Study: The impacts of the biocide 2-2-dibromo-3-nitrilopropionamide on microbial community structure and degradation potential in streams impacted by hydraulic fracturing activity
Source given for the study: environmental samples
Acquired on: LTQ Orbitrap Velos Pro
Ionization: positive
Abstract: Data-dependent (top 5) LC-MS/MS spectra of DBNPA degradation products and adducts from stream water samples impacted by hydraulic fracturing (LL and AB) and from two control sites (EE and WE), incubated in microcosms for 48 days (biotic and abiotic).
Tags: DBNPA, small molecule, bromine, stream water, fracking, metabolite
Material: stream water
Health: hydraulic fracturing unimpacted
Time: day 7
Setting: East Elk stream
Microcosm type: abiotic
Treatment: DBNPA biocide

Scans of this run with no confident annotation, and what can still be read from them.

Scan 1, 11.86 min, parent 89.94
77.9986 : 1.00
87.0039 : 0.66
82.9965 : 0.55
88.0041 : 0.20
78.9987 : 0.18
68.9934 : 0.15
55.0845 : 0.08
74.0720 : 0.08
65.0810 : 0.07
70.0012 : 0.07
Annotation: No confident formula. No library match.

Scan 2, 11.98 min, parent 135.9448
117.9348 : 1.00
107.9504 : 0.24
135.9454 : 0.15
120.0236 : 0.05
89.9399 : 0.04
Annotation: Reads as inorganic or metal-containing ion.

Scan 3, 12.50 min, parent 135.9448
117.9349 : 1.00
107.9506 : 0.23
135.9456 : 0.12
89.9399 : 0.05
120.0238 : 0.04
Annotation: Reads as inorganic or metal-containing ion.

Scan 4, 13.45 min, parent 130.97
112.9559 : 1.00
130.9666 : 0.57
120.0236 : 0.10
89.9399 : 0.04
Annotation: Reads as inorganic or metal-containing ion.

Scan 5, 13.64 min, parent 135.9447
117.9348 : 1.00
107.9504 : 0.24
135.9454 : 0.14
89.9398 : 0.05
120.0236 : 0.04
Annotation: Reads as inorganic or metal-containing ion.

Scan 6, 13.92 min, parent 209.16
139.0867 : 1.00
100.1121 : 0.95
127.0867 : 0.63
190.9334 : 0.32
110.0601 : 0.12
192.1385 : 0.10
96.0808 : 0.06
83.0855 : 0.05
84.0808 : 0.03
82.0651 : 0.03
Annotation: No confident formula. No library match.

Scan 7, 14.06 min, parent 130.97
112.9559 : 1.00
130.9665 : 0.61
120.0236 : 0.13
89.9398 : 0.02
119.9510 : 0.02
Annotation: Reads as inorganic or metal-containing ion.

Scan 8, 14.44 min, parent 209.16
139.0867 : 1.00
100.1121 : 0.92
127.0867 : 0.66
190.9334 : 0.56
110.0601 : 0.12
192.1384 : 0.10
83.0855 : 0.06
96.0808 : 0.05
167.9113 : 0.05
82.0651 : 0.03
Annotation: No confident formula. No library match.

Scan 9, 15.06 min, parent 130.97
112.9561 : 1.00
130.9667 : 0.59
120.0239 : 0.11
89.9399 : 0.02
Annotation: Reads as inorganic or metal-containing ion.

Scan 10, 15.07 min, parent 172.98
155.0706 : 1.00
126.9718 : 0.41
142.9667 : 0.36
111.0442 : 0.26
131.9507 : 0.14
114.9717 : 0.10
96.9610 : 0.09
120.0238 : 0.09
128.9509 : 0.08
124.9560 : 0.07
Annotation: Reads as inorganic or metal-containing ion.

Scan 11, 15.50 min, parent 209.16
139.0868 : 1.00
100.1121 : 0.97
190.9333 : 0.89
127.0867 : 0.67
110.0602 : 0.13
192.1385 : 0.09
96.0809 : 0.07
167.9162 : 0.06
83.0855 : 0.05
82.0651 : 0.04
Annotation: No confident formula. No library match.

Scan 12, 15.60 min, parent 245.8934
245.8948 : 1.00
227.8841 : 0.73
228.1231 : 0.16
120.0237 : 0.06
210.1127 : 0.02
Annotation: No confident formula. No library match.

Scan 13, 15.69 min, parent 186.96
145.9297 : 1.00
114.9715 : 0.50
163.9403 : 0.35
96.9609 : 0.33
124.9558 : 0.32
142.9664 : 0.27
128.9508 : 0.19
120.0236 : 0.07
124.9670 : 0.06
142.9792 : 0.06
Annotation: Reads as inorganic or metal-containing ion.

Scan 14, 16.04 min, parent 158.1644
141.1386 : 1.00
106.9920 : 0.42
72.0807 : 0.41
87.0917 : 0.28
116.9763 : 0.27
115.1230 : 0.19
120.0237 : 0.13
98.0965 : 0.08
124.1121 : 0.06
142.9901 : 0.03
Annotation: No confident formula. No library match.

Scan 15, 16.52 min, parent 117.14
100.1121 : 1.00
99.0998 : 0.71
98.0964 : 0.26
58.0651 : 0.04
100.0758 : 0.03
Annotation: No confident formula. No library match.

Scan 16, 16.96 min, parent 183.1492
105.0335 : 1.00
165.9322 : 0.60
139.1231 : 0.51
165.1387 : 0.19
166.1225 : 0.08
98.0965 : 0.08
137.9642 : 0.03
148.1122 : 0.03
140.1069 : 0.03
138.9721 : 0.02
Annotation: No confident formula. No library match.

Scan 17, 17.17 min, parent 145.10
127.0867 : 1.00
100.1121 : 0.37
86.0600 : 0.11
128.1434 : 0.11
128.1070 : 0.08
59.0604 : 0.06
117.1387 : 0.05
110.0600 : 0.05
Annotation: No confident formula. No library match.

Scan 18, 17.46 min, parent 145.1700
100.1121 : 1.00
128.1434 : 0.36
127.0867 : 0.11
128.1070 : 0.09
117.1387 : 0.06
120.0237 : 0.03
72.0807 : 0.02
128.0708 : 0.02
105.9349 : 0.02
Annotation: No confident formula. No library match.

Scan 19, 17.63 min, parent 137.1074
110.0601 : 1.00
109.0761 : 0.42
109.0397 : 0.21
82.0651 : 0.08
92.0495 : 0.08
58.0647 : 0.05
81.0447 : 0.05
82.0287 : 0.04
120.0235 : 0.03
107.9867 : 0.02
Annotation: No confident formula. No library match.

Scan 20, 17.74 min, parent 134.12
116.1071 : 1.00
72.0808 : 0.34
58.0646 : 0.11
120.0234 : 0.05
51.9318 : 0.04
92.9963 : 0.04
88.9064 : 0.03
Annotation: No confident formula. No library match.

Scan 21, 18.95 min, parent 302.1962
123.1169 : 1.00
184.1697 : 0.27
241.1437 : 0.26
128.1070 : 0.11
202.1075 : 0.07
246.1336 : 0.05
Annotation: No confident formula. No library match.

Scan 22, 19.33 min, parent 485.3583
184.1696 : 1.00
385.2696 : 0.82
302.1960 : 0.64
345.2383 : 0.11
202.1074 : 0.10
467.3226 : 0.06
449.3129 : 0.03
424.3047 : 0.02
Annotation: No confident formula. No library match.

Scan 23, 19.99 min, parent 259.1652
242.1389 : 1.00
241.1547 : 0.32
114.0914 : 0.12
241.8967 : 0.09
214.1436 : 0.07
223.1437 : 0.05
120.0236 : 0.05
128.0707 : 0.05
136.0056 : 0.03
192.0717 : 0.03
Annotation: No confident formula. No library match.

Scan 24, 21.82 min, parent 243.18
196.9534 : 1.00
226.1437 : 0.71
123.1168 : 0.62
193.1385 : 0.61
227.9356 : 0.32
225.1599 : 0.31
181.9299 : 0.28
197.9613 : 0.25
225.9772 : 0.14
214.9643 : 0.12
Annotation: No confident formula. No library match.

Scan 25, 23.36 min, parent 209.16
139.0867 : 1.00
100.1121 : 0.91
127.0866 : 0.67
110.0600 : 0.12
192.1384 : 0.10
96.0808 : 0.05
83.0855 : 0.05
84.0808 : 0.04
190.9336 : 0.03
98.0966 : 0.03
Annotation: No confident formula. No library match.

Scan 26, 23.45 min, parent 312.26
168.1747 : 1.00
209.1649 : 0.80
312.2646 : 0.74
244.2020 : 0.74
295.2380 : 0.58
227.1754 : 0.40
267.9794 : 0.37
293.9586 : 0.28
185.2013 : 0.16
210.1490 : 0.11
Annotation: No confident formula. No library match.

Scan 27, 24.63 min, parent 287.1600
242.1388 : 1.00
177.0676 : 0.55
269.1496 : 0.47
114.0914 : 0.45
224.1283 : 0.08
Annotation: No confident formula. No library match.

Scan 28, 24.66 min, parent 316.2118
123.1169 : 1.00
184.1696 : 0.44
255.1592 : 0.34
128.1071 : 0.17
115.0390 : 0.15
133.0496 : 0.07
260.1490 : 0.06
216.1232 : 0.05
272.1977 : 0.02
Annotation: No confident formula. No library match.

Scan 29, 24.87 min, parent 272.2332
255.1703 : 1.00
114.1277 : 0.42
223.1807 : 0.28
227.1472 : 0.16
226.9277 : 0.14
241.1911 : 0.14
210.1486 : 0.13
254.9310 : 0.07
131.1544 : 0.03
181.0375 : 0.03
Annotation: No confident formula. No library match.

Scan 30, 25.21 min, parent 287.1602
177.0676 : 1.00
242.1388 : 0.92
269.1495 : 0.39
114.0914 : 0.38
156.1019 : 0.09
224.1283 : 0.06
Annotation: No confident formula. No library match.

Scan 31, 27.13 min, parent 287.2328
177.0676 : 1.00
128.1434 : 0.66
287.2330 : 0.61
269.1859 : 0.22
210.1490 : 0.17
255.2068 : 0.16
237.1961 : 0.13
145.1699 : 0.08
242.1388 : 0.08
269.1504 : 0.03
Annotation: No confident formula. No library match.

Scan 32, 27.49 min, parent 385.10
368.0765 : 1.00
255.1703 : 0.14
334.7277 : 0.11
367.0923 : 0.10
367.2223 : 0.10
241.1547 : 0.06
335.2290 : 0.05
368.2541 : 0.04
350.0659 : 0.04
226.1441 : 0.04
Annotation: No confident formula. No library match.

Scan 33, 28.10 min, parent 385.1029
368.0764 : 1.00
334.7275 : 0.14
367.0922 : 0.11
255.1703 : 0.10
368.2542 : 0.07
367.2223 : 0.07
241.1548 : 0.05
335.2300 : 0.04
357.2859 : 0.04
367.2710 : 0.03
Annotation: No confident formula. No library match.

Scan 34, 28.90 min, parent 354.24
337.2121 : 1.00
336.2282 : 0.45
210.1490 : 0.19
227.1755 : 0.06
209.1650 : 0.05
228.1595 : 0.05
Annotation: No confident formula. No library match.
